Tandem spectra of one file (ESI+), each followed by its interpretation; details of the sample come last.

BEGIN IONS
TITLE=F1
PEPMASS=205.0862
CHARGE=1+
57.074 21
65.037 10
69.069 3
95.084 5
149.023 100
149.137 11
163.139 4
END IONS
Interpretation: [M+H-H2O]+ of C12H14O4, probably Monobutyl phthalate, CCCCOC(=O)c1ccccc1C(=O)O. Likely class: Benzene and substituted derivatives. This scan alone may not settle the call. Eluted at 27.3 min.
Possible structures for C12H14O4 [M+H-H2O]+ (probability): Monobutyl phthalate, CCCCOC(=O)c1ccccc1C(=O)O: 0.76; not listed: 0.24
Peaks: 149.023 = C8H5O3+ (*C(=O)c1ccccc1C(=O)O)

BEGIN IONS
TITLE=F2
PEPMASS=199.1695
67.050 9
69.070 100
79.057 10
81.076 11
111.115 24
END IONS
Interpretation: Ion C12H23O2+, likely [M+H]+ of C12H22O2; structure open. Eluted at 27.6 min.
Possible structures for C12H22O2 [M+H]+ (probability): 5-Dodecanolide, CCCCCCCC1CCCC(=O)O1: 0.30; 1-Octen-3-yl butyrate, C=CC(CCCCC)OC(=O)CCC: 0.04; not listed: 0.66
Peaks: 69.070 = C5H9+

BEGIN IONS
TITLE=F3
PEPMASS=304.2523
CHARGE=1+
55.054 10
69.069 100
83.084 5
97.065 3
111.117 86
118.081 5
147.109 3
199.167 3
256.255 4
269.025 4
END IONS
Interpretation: Best ion formula, uncertain: C16H34NO4+. Eluted at 27.7 min.
Possible structures for C16H30O4 [M+NH4]+ (probability): 2,2,4-Trimethyl-1,3-pentadienol diisobutyrate, CC(C)C(=O)OCC(C)(C)C(OC(=O)C(C)C)C(C)C: 0.41; [2,2,4-trimethyl-3-(2-methylpropanoyloxy)pentyl] butanoate, CCCC(=O)OCC(C)(C)C(OC(=O)C(C)C)C(C)C: 0.03; not listed: 0.56
Peaks: 111.117 = C8H15+; 83.084 = C6H11+; 69.069 = C5H9+; 55.054 = C4H7+

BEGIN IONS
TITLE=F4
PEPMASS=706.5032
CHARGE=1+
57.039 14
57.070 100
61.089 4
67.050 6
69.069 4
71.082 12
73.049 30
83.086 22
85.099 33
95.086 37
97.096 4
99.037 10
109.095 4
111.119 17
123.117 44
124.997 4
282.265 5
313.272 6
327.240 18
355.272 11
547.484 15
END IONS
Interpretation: Fragments with one fitting formula: 123.117 C9H15+, 95.086 C7H11+, 83.086 C6H11+, 57.070 C4H9+. Formula candidates: C37H73NO9P+ (score 0.16, explains 58%). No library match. Eluted at 27.8 min.

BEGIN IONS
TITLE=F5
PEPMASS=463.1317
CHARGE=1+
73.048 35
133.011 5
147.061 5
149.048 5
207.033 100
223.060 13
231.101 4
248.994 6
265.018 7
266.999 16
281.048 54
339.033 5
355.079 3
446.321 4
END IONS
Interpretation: Likely siloxane background ion. Eluted at 27.9 min.

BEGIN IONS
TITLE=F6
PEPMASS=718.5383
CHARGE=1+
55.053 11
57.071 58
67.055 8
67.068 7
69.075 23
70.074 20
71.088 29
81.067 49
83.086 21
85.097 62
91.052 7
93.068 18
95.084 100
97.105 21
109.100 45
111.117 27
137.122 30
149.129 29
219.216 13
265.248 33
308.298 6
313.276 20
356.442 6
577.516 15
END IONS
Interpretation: The ion is C39H77NO8P+. This scan alone may not settle the call. Some main peaks are unassigned, so the spectrum may be mixed. Eluted at 27.9 min.

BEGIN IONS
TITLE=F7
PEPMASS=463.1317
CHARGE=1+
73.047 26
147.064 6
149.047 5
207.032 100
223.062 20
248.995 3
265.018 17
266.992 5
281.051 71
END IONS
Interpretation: Likely siloxane background ion. Eluted at 27.9 min.

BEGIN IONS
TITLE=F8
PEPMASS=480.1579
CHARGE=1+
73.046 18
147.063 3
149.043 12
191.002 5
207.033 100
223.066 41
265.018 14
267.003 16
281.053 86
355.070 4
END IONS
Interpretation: Likely siloxane background ion. Eluted at 27.9 min.

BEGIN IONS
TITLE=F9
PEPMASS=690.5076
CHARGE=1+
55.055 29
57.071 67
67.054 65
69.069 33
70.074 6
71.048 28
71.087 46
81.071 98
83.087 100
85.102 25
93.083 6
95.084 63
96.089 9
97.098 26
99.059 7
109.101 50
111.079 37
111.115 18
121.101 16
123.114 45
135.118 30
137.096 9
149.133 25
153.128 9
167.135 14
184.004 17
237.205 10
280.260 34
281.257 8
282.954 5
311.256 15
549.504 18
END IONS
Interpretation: The ion is C37H73NO8P+. Eluted at 27.9 min.

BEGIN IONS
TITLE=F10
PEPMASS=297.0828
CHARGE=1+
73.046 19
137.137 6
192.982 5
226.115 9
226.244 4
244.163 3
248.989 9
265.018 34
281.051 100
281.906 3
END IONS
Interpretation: Likely siloxane background ion. Eluted at 27.9 min.

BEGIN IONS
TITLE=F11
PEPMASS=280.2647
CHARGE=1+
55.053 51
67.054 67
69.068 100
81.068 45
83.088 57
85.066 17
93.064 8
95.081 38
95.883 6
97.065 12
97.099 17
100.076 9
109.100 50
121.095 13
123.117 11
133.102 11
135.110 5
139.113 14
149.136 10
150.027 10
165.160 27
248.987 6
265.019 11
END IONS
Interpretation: The ion is C18H34NO+. This scan alone may not settle the call. Some main peaks are unassigned, so the spectrum may be mixed. Eluted at 28.0 min.

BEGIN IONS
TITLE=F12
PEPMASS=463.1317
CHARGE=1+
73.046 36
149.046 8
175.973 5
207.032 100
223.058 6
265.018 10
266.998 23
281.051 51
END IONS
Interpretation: Likely siloxane background ion. Eluted at 28.1 min.

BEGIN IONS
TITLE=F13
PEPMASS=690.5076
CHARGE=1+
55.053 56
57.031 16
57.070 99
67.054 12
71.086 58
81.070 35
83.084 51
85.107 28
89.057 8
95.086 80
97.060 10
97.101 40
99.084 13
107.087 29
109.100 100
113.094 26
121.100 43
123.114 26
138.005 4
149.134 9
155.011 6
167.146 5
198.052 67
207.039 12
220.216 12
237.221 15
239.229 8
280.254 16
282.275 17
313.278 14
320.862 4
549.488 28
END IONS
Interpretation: Ion C37H73NO8P+, likely [M+H]+ of C37H72NO8P; structure open. Likely class: Glycerophospholipids. Eluted at 28.1 min.
Peaks: 549.488 = C35H65O4+; 237.221 = C16H29O+; 207.039 = C7H12O5P+; 198.052 = C5H13NO5P+; 121.100 = C9H13+; 113.094 = C7H13O+; 109.100 = C8H13+; 97.101 = C7H13+; 95.086 = C7H11+; 83.084 = C6H11+; 81.070 = C6H9+; 71.086 = C5H11+; 67.054 = C5H7+; 57.070 = C4H9+; 55.053 = C4H7+

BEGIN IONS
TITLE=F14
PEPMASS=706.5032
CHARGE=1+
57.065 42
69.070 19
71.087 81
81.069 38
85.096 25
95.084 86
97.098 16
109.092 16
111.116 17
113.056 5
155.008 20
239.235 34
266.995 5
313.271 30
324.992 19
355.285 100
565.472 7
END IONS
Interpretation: Best ion formula, uncertain: C37H73NO9P+. Eluted at 28.3 min.
Peaks: 565.472 = C35H66O3P+; 355.285 = C21H39O4+; 313.271 = C19H37O3+; 239.235 = C16H31O+; 111.116 = C8H15+; 81.069 = C6H9+; 71.087 = C5H11+; 69.070 = C5H9+

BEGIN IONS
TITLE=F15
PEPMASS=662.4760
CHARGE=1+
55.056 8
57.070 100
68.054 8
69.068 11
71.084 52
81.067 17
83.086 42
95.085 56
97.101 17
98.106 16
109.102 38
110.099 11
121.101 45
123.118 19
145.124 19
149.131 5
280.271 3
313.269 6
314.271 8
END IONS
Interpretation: Best ion formula, uncertain: C35H69NO8P+. Eluted at 28.4 min.
Peaks: 121.101 = C9H13+; 109.102 = C8H13+; 97.101 = C7H13+; 95.085 = C7H11+; 83.086 = C6H11+; 71.084 = C5H11+; 69.068 = C5H9+; 57.070 = C4H9+

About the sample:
Source: Vibrio cholerae
MS platform: 6530A Q-TOF LC/MS
Run details: medium: Lysogeny Broth; strain: O1 El Tor A1552 smooth variant
Title: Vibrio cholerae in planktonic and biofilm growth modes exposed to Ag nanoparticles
Keywords: vibrio cholerae, silver nanoparticles, planktonic, biofilm
